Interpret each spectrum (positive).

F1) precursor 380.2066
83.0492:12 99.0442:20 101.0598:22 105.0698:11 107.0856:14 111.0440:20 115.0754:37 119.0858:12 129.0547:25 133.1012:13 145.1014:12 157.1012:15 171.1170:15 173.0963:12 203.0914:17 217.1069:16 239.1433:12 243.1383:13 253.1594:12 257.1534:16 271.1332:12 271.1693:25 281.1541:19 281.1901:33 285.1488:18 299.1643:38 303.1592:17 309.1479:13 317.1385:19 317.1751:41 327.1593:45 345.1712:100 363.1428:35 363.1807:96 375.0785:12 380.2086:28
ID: Ion C20H30NO6+, likely [M+NH4]+ of C20H26O6; structure open. Confidence 0.94. RT 6.9 min.
Peak formulas, by exact mass: 83.0492 = C5H7O+ | 99.0442 = C5H7O2+ | 101.0598 = C5H9O2+ | 105.0698 = C8H9+ | 107.0856 = C8H11+ | 111.0440 = C6H7O2+ | 115.0754 = C6H11O2+ | 119.0858 = C9H11+ | 129.0547 = C6H9O3+ | 133.1012 = C10H13+ | 145.1014 = C11H13+ | 157.1012 = C12H13+ | 171.1170 = C13H15+ | 173.0963 = C12H13O+ | 203.0914 = C9H15O5+ | 217.1069 = C10H17O5+ | 239.1433 = C17H19O+ | 243.1383 = C16H19O2+ | 253.1594 = C18H21O+ | 257.1534 = C17H21O2+ | 271.1332 = C17H19O3+ | 271.1693 = C18H23O2+ | 281.1541 = C19H21O2+ | 285.1488 = C18H21O3+ | 299.1643 = C19H23O3+ | 303.1592 = C18H23O4+ | 309.1479 = C20H21O3+ | 317.1385 = C18H21O5+ | 317.1751 = C19H25O4+ | 327.1593 = C20H23O4+ | 363.1807 = C20H27O6+ | 380.2086 = C20H30NO6+ precursor

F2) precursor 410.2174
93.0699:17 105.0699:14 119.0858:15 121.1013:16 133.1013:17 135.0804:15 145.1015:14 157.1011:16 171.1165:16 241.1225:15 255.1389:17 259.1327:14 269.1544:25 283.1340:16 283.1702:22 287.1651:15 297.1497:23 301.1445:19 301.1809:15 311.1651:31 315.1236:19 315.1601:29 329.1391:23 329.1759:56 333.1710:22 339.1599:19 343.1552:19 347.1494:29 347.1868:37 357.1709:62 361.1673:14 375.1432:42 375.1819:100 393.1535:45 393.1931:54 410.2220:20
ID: Ion C21H32NO7+, likely [M+NH4]+ of C21H28O7; structure open. Confidence 0.97. RT 6.9 min.
Peak formulas, by exact mass: 93.0699 = C7H9+ | 105.0699 = C8H9+ | 119.0858 = C9H11+ | 121.1013 = C9H13+ | 133.1013 = C10H13+ | 135.0804 = C9H11O+ | 145.1015 = C11H13+ | 157.1011 = C12H13+ | 171.1165 = C13H15+ | 259.1327 = C16H19O3+ | 269.1544 = C18H21O2+ | 283.1702 = C19H23O2+ | 287.1651 = C18H23O3+ | 301.1445 = C18H21O4+ | 301.1809 = C19H25O3+ | 311.1651 = C20H23O3+ | 315.1236 = C18H19O5+ | 315.1601 = C19H23O4+ | 329.1391 = C19H21O5+ | 329.1759 = C20H25O4+ | 339.1599 = C21H23O4+ | 343.1552 = C20H23O5+ | 347.1494 = C19H23O6+ | 357.1709 = C21H25O5+ | 410.2220 = C21H32NO7+ precursor

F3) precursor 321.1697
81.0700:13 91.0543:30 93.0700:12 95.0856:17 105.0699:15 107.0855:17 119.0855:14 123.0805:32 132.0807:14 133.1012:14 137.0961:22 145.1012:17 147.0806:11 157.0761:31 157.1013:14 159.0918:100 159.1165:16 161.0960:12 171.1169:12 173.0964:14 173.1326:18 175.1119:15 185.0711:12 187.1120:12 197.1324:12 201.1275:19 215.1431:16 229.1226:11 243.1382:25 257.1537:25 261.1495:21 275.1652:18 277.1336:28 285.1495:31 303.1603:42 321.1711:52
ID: Composition C18H25O5+; not identified further. Confidence 1.00. RT 7.0 min.
Peak formulas, by exact mass: 81.0700 = C6H9+ | 91.0543 = C7H7+ | 93.0700 = C7H9+ | 95.0856 = C7H11+ | 105.0699 = C8H9+ | 107.0855 = C8H11+ | 119.0855 = C9H11+ | 123.0805 = C8H11O+ | 133.1012 = C10H13+ | 137.0961 = C9H13O+ | 145.1012 = C11H13+ | 147.0806 = C10H11O+ | 157.1013 = C12H13+ | 159.1165 = C12H15+ | 171.1169 = C13H15+ | 173.0964 = C12H13O+ | 173.1326 = C13H17+ | 175.1119 = C12H15O+ | 187.1120 = C13H15O+ | 197.1324 = C15H17+ | 201.1275 = C14H17O+ | 215.1431 = C15H19O+ | 229.1226 = C15H17O2+ | 243.1382 = C16H19O2+ | 257.1537 = C17H21O2+ | 261.1495 = C16H21O3+ | 275.1652 = C17H23O3+ | 285.1495 = C18H21O3+ | 321.1711 = C18H25O5+ precursor

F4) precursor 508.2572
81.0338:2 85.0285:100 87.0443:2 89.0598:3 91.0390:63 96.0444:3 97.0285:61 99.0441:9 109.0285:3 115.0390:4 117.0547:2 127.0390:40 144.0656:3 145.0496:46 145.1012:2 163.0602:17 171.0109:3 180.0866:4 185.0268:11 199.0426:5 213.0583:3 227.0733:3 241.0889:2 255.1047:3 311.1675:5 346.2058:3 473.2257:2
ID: Ion C23H42NO9S+, likely [M+NH4]+ of C23H38O9S; structure open. Confidence 0.70. RT 7.1 min.
Peak formulas, by exact mass: 85.0285 = C4H5O2+ | 91.0390 = C3H7O3+ | 97.0285 = C5H5O2+ | 99.0441 = C5H7O2+ | 115.0390 = C5H7O3+ | 127.0390 = C6H7O3+ | 145.0496 = C6H9O4+ | 163.0602 = C6H11O5+ | 185.0268 = C8H9O3S+ | 199.0426 = C9H11O3S+ | 311.1675 = C17H27O3S+
Structure candidates for C23H38O9S [M+NH4]+, most likely first: O=S(=O)(O)c1ccc(CCCCCCCCCCCOC2OC(CO)C(O)C(O)C2O)cc1 (in silico): 16% | none of these: 84%

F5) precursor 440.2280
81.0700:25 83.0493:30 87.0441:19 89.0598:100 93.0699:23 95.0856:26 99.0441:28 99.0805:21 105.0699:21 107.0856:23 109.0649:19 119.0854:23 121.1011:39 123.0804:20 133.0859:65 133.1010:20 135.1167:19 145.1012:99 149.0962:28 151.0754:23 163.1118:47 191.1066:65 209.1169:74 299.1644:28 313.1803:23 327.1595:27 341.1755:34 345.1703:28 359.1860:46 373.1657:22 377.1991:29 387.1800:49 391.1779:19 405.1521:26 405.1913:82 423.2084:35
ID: Ion C22H34NO8+, likely [M+NH4]+ of C22H30O8; structure open. Confidence 0.89. RT 7.1 min.
Peak formulas, by exact mass: 81.0700 = C6H9+ | 83.0493 = C5H7O+ | 87.0441 = C4H7O2+ | 89.0598 = C4H9O2+ | 93.0699 = C7H9+ | 95.0856 = C7H11+ | 99.0441 = C5H7O2+ | 99.0805 = C6H11O+ | 105.0699 = C8H9+ | 107.0856 = C8H11+ | 109.0649 = C7H9O+ | 119.0854 = C9H11+ | 121.1011 = C9H13+ | 123.0804 = C8H11O+ | 133.0859 = C6H13O3+ | 133.1010 = C10H13+ | 135.1167 = C10H15+ | 145.1012 = C11H13+ | 149.0962 = C10H13O+ | 151.0754 = C9H11O2+ | 163.1118 = C11H15O+ | 191.1066 = C12H15O2+ | 209.1169 = C12H17O3+ | 299.1644 = C19H23O3+ | 313.1803 = C20H25O3+ | 327.1595 = C20H23O4+ | 341.1755 = C21H25O4+ | 345.1703 = C20H25O5+ | 359.1860 = C21H27O5+ | 373.1657 = C21H25O6+ | 387.1800 = C22H27O6+ | 405.1913 = C22H29O7+

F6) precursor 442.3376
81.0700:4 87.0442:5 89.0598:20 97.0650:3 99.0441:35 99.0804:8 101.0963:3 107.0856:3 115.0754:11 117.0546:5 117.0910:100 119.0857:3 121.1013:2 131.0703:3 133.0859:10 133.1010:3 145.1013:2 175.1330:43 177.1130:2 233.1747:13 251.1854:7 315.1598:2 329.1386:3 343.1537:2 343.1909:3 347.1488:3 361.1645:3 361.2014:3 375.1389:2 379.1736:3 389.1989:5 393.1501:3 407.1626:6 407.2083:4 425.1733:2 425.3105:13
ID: [M+NH4]+ of C21H44O8; a weak lead is PPG (7), CC(O)COC(C)COC(C)COC(C)COC(C)COC(C)COC(C)CO or something close to it. Confidence 0.56. RT 7.1 min.
Peak formulas, by exact mass: 81.0700 = C6H9+ | 87.0442 = C4H7O2+ | 89.0598 = C4H9O2+ | 99.0441 = C5H7O2+ | 99.0804 = C6H11O+ | 115.0754 = C6H11O2+ | 117.0546 = C5H9O3+ | 117.0910 = C6H13O2+ | 133.0859 = C6H13O3+ | 175.1330 = C9H19O3+ | 233.1747 = C12H25O4+ | 251.1854 = C12H27O5+ | 425.3105 = C21H45O8+
Structure candidates for C21H44O8 [M+NH4]+, most likely first: PPG (7), CC(O)COC(C)COC(C)COC(C)COC(C)COC(C)COC(C)CO: 8% | OCCCOCCCOCCCOCCCOCCCOCCCOCCCO: 3% | none of these: 89%

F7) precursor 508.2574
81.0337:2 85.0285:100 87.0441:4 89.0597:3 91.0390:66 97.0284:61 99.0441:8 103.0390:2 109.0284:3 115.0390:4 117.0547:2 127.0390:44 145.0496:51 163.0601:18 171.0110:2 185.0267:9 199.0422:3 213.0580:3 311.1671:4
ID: Ion C23H42NO9S+, likely [M+NH4]+ of C23H38O9S; structure open. Confidence 0.70. RT 7.2 min.
Peak formulas, by exact mass: 85.0285 = C4H5O2+ | 87.0441 = C4H7O2+ | 91.0390 = C3H7O3+ | 97.0284 = C5H5O2+ | 99.0441 = C5H7O2+ | 115.0390 = C5H7O3+ | 127.0390 = C6H7O3+ | 145.0496 = C6H9O4+ | 163.0601 = C6H11O5+ | 185.0267 = C8H9O3S+ | 311.1671 = C17H27O3S+
Structure candidates for C23H38O9S [M+NH4]+, most likely first: O=S(=O)(O)c1ccc(CCCCCCCCCCCOC2OC(CO)C(O)C(O)C2O)cc1 (in silico): 16% | none of these: 84%

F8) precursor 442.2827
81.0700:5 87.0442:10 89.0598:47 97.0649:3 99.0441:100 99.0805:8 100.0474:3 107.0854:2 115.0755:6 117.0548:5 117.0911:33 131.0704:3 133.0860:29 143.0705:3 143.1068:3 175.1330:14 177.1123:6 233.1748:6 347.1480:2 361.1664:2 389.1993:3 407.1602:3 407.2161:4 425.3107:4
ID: Low-mass fragments fit 133.0860 C6H13O3+, 117.0911 C6H13O2+, 115.0755 C6H11O2+, 99.0805 C6H11O+, 99.0441 C5H7O2+, 89.0598 C4H9O2+, 87.0442 C4H7O2+, 81.0700 C6H9+. Commonly read as 133.0860 (polyethylene glycol unit), 89.0598 (polyethylene glycol unit), though other structures fit. Ranked ion formulas (unconfirmed): C20H44NO7S+ 0.10. RT 7.2 min.

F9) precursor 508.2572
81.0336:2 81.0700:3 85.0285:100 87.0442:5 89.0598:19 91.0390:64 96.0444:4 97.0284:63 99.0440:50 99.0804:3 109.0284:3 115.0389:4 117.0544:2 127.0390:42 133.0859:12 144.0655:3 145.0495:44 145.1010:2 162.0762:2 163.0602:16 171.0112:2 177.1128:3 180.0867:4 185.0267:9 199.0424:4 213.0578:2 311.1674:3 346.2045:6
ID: Ion formula probably C23H42NO9S+. Confidence 0.70. RT 7.4 min.
Peak formulas, by exact mass: 85.0285 = C4H5O2+ | 87.0442 = C4H7O2+ | 89.0598 = C4H9O2+ | 91.0390 = C3H7O3+ | 97.0284 = C5H5O2+ | 99.0440 = C5H7O2+ | 115.0389 = C5H7O3+ | 127.0390 = C6H7O3+ | 133.0859 = C6H13O3+ | 145.0495 = C6H9O4+ | 163.0602 = C6H11O5+ | 180.0867 = C6H14NO5+ | 185.0267 = C8H9O3S+ | 346.2045 = C17H32NO4S+
Structure candidates for C23H38O9S [M+NH4]+, most likely first: O=S(=O)(O)c1ccc(CCCCCCCCCCCOC2OC(CO)C(O)C(O)C2O)cc1 (in silico): 16% | none of these: 84%

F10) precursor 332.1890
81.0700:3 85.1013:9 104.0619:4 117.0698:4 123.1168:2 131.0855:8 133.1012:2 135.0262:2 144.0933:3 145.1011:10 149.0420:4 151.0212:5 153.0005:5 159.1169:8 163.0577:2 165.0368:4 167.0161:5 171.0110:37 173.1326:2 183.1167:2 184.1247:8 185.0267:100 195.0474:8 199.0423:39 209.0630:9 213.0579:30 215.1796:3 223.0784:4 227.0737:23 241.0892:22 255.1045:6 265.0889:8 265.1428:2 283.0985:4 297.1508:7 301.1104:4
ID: Ion formula probably C16H30NO4S+. Much of the strong signal is not assigned to this ion. RT 7.4 min.

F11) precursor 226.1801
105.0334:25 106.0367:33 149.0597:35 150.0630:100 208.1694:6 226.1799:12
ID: Composition C13H24NO2+; not identified further. A better scan would help confirm this. Much of the strong signal is not assigned to this ion. RT 7.6 min.

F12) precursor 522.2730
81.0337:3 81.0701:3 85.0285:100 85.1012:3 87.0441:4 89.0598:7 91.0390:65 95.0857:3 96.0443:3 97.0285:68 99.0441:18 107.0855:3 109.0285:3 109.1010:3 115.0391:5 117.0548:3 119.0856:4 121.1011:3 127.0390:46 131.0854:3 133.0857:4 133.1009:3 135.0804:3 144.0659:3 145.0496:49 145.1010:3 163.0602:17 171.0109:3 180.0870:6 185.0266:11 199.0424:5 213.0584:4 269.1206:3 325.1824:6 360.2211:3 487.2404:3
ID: Ion C24H44NO9S+, likely [M+NH4]+ of C24H40O9S; structure open. Confidence 0.88. RT 7.7 min.
Peak formulas, by exact mass: 85.0285 = C4H5O2+ | 89.0598 = C4H9O2+ | 91.0390 = C3H7O3+ | 97.0285 = C5H5O2+ | 99.0441 = C5H7O2+ | 115.0391 = C5H7O3+ | 127.0390 = C6H7O3+ | 145.0496 = C6H9O4+ | 163.0602 = C6H11O5+ | 180.0870 = C6H14NO5+ | 185.0266 = C8H9O3S+ | 199.0424 = C9H11O3S+ | 325.1824 = C18H29O3S+

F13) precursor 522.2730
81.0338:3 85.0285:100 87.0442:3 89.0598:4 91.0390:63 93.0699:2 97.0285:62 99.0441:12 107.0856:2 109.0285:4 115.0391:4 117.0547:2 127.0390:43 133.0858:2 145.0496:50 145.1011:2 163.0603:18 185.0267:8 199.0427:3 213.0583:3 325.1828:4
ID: Ion C24H44NO9S+, likely [M+NH4]+ of C24H40O9S; structure open. Confidence 0.88. RT 7.8 min.
Peak formulas, by exact mass: 85.0285 = C4H5O2+ | 91.0390 = C3H7O3+ | 97.0285 = C5H5O2+ | 99.0441 = C5H7O2+ | 115.0391 = C5H7O3+ | 127.0390 = C6H7O3+ | 145.0496 = C6H9O4+ | 163.0603 = C6H11O5+ | 185.0267 = C8H9O3S+

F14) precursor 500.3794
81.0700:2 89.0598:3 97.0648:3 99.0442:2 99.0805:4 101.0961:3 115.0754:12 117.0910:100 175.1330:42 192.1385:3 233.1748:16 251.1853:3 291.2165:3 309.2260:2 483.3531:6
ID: Likely PPG (8), CC(O)COC(C)COC(C)COC(C)COC(C)COC(C)COC(C)COC(C)CO (C24H50O9, [M+NH4]+). Likely class: Organooxygen compounds. Confidence 0.76. RT 7.9 min.
Peak formulas, by exact mass: 99.0805 = C6H11O+ | 115.0754 = C6H11O2+ | 117.0910 = C6H13O2+ | 175.1330 = C9H19O3+ | 233.1748 = C12H25O4+ | 483.3531 = C24H51O9+
Structure candidates for C24H50O9 [M+NH4]+, most likely first: PPG (8), CC(O)COC(C)COC(C)COC(C)COC(C)COC(C)COC(C)COC(C)CO: 76% | OCCCOCCCOCCCOCCCOCCCOCCCOCCCOCCCO: 5% | CC(O)COC(C)COC(C)COC(C)COCC(C)OCC(C)OCC(C)OCC(C)O: 4% | none of these: 15%

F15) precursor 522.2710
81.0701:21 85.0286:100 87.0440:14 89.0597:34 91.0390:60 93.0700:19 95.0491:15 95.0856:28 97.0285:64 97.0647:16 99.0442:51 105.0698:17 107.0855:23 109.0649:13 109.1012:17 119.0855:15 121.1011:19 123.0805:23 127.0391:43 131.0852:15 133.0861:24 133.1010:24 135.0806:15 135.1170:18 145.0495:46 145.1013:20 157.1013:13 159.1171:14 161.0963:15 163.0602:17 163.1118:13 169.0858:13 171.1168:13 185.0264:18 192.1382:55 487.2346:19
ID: Ion formula probably C24H44NO9S+. Confidence 0.88. RT 7.9 min.
Peak formulas, by exact mass: 81.0701 = C6H9+ | 85.0286 = C4H5O2+ | 87.0440 = C4H7O2+ | 89.0597 = C4H9O2+ | 91.0390 = C3H7O3+ | 93.0700 = C7H9+ | 95.0491 = C6H7O+ | 95.0856 = C7H11+ | 97.0285 = C5H5O2+ | 97.0647 = C6H9O+ | 99.0442 = C5H7O2+ | 105.0698 = C8H9+ | 107.0855 = C8H11+ | 109.0649 = C7H9O+ | 109.1012 = C8H13+ | 119.0855 = C9H11+ | 121.1011 = C9H13+ | 123.0805 = C8H11O+ | 127.0391 = C6H7O3+ | 131.0852 = C10H11+ | 133.0861 = C6H13O3+ | 133.1010 = C10H13+ | 135.0806 = C9H11O+ | 135.1170 = C10H15+ | 145.0495 = C6H9O4+ | 145.1013 = C11H13+ | 157.1013 = C12H13+ | 159.1171 = C12H15+ | 161.0963 = C11H13O+ | 163.0602 = C6H11O5+ | 163.1118 = C11H15O+ | 169.0858 = C9H13O3+ | 171.1168 = C13H15+ | 185.0264 = C8H9O3S+ | 192.1382 = C12H18NO+ | 487.2346 = C24H39O8S+

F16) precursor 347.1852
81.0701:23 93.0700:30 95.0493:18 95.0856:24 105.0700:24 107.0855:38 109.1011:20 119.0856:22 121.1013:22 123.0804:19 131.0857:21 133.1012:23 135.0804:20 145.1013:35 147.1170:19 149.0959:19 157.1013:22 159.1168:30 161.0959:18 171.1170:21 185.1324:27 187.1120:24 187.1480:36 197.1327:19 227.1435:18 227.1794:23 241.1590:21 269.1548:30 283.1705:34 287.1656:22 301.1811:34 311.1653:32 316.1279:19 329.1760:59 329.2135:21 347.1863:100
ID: Composition C20H27O5+; not identified further. Confidence 1.00. RT 8.0 min.
Peak formulas, by exact mass: 81.0701 = C6H9+ | 93.0700 = C7H9+ | 95.0493 = C6H7O+ | 95.0856 = C7H11+ | 105.0700 = C8H9+ | 107.0855 = C8H11+ | 109.1011 = C8H13+ | 119.0856 = C9H11+ | 121.1013 = C9H13+ | 123.0804 = C8H11O+ | 131.0857 = C10H11+ | 133.1012 = C10H13+ | 135.0804 = C9H11O+ | 145.1013 = C11H13+ | 147.1170 = C11H15+ | 149.0959 = C10H13O+ | 157.1013 = C12H13+ | 159.1168 = C12H15+ | 161.0959 = C11H13O+ | 171.1170 = C13H15+ | 185.1324 = C14H17+ | 187.1120 = C13H15O+ | 187.1480 = C14H19+ | 197.1327 = C15H17+ | 227.1435 = C16H19O+ | 227.1794 = C17H23+ | 241.1590 = C17H21O+ | 311.1653 = C20H23O3+ | 347.1863 = C20H27O5+ precursor

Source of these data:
Source given for the study: environmental samples
Mass spectrometer: Q Exactive
Study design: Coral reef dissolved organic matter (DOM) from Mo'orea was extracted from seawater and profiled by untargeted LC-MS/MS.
Method: Q Exactive LC-MS/MS, PPL extract
Material: seawater DOM (PPL extract)
Setting: coral reef, Mo'orea
Dataset: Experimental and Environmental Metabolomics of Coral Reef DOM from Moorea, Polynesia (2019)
